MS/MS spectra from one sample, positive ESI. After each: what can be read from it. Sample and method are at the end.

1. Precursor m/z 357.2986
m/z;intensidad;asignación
214.107;100;
265.252;80;C18H33O+ (loss of C3H8O3)
121.101;77;C9H13+
340.226;76;
247.241;72;C18H31+
339.288;68;C21H39O3+ (loss of H2O)
95.085;65;C7H11+
135.116;65;C10H15+
81.070;57;C6H9+
83.085;51;C6H11+
The ion is C21H41O4+. Elutes at 6.4 min.

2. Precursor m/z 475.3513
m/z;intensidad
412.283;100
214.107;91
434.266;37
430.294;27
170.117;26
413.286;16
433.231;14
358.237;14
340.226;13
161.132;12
Neutral losses: C2H7N to 430.294. By mass alone: 170.117 C9H16NO2+, 161.132 C12H17+. Elutes at 6.4 min.

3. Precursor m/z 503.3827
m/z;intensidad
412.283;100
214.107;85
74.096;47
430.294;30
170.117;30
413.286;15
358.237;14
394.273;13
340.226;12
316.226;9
By mass alone: 170.117 C9H16NO2+, 74.096 C4H12N+. Ranked ion formulas (unconfirmed): C30H51N2O4+ (65% of fragment height). Elutes at 6.4 min.

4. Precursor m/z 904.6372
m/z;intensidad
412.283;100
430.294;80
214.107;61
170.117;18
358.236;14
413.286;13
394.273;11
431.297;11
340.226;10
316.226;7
By mass alone: 170.117 C9H16NO2+. Elutes at 6.4 min.

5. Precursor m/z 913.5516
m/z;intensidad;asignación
450.260;100;C26H37NNaO4+
468.270;71;C26H39NNaO5+
451.263;16;
469.273;11;
218.078;7;C10H13NNaO3+
234.073;4;
432.249;3;
252.083;2;
257.187;2;
Tentative composition C52H78N2NaO10+. Elutes at 6.4 min.

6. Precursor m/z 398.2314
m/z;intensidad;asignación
188.055;100;
152.034;41;C7H6NO3+
170.044;37;C7H8NO4+
296.294;36;
173.132;31;C13H17+
200.091;31;C9H14NO4+
229.194;30;C17H25+
102.055;28;C4H8NO2+
84.044;22;C4H6NO+
201.163;18;C15H21+
Ion C24H32NO4+, likely [M+H]+ of C24H31NO4; structure open. Class: Pyrrolines. Elutes at 6.4 min.
Possible structures for C24H31NO4 [M+H]+ (probability): Altercrasin E, CC=CC1C=C2C=CC3CC(C)CCC3C2(C)C(=O)C12C(=O)NC(C(C)O)C2=O 0.15; CC=CC=CC1C=CC2CC(C)C=CC2C1(C)C(O)=C1C(=O)NC(C(C)O)C1=O (in silico) 0.10; none of these 0.75

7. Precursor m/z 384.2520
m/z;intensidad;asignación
214.107;100;
366.241;45;C24H32NO2+ (loss of H2O)
182.117;35;C10H16NO2+
322.252;33;C23H32N+ (loss of CH2O3)
342.241;31;C22H32NO2+ (loss of C2H2O)
239.142;29;C17H19O+
173.132;14;C13H17+
196.096;14;C10H14NO3+
224.164;14;C13H22NO2+
266.190;12;C19H24N+
Tentative composition C24H34NO3+. Elutes at 6.5 min.

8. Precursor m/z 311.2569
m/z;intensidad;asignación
293.212;100;
81.070;90;C6H9+
95.085;83;C7H11+
121.101;64;C9H13+
67.054;59;C5H7+
93.070;55;C7H9+
107.085;52;C8H11+
109.101;44;C8H13+
149.096;41;C10H13O+
69.070;40;C5H9+
The ion is C19H35O3+. Elutes at 6.5 min.

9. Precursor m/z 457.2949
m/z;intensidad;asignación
69.070;100;C5H9+
299.198;69;
325.176;68;
81.070;62;C6H9+
438.261;48;
95.085;47;C7H11+
203.179;44;C15H23+
119.085;40;C9H11+
439.273;38;
83.085;38;C6H11+
The ion is C28H41O5+. This scan alone may not settle the call. Elutes at 6.5 min.

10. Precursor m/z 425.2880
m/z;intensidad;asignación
95.085;100;C7H11+
81.070;90;C6H9+
408.252;75;
109.101;55;C8H13+
67.054;45;C5H7+
214.107;35;
135.116;33;C10H15+
97.028;32;C5H5O2+
121.101;32;C9H13+
107.085;31;C8H11+
Ion C24H41O6+, likely [M+H]+ of C24H40O6; structure open. Elutes at 6.5 min.
Possible structures for C24H40O6 [M+H]+ (probability): AKML B, CC1CCCC=CCCCCCCCCC(O)C(O)C2OC2C(O)CC=CC(=O)O1 0.33; CC(O)CC(O)CC1CCCC=CCCCCCCCC2OC2C(O)C=CC(=O)O1 (in silico) 0.05; CC1CCCC=CCCCCCCCCC(O)CC2OC2C(O)C(O)C=CC(=O)O1 (in silico) 0.03; none of these 0.59

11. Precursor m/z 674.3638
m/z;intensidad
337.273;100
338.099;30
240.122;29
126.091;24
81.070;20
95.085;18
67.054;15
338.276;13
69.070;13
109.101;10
By mass alone: 126.091 C7H12NO+, 109.101 C8H13+, 95.085 C7H11+, 81.070 C6H9+, 69.070 C5H9+, 67.054 C5H7+. Elutes at 6.5 min.

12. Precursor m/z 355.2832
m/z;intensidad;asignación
81.070;100;C6H9+
95.085;99;C7H11+
263.236;87;C18H31O+ (loss of C3H8O3)
245.226;85;C18H29+
109.101;81;C8H13+
337.273;59;C21H37O3+ (loss of H2O)
67.054;59;C5H7+
200.128;46;
182.117;43;
121.101;43;C9H13+
Ion C21H39O4+, likely [M+H]+ of C21H38O4; structure open. Elutes at 6.6 min.

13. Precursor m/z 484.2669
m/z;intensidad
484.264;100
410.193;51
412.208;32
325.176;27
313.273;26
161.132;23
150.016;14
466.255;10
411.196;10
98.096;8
Ranked ion formulas (unconfirmed): C21H43NO9P+ (92% of fragment height); C26H39NNaO6+ (92% of fragment height). Top candidate: [M+H]+ of C21H42NO9P. Assuming C21H43NO9P+: peaks explained: 466.255 C21H41NO8P+, 412.208 C17H35NO8P+, 410.193 C17H33NO8P+, 325.176 C14H30O6P+, 313.273 C19H37O3+, 161.132 C12H17+, 98.096 C6H12N+. Elutes at 6.6 min.

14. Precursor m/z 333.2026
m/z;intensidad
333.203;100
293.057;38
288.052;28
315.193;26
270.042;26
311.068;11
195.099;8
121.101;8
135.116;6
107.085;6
Ion C18H30NaO4+, likely [M+Na]+ of C18H30O4; structure open. Elutes at 6.6 min.

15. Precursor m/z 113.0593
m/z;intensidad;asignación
113.059;100;precursor
69.033;69;C4H5O+ (loss of C2H4O)
96.080;8;
79.054;4;
70.065;4;
70.029;4;
67.054;3;C5H7+ (loss of CH2O2)
69.070;3;
68.050;2;
96.008;2;
Tentatively (Hydroxyethyl)methacrylate, C=C(C)C(=O)OCCO (C6H10O3, [M+H-H2O]+). Elutes at 6.6 min.
Possible structures for C6H10O3 [M+H-H2O]+ (probability): (Hydroxyethyl)methacrylate, C=C(C)C(=O)OCCO 0.67; none of these 0.33

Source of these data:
Organism: Alternaria
Instrument: Q Exactive
Run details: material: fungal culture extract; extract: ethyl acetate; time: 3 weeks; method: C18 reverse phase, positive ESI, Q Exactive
Dataset: Chemical and Genetic Fungal Diversity
Tags: LCMS, ALTERNARIA
